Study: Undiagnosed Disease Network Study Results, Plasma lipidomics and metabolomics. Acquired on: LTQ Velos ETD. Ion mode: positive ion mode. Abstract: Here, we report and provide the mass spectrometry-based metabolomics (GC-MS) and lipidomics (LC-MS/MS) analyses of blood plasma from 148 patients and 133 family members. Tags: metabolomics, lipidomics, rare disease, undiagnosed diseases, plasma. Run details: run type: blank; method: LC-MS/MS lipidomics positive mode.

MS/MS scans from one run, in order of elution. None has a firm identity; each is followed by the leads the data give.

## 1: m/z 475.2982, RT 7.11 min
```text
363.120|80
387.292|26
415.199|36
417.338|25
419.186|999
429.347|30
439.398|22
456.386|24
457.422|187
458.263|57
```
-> The ion is C28H44O4P+. This scan alone may not settle the call. Some main peaks are unassigned, so the spectrum may be mixed.

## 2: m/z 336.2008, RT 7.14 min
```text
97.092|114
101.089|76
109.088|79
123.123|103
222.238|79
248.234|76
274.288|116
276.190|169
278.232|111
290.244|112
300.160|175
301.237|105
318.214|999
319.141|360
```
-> Ion formula probably C15H30NO7+. This ion alone may not settle the call.

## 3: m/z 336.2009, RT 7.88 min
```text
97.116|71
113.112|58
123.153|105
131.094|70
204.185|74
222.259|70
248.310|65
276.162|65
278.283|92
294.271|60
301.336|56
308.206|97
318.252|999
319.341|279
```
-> Ion formula probably C15H30NO7+. This ion alone may not settle the call.

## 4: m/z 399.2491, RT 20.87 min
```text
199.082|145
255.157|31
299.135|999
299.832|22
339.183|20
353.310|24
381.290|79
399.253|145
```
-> The ion is C18H40O7P+. This scan alone may not settle the call. Some main peaks are unassigned, so the spectrum may be mixed.
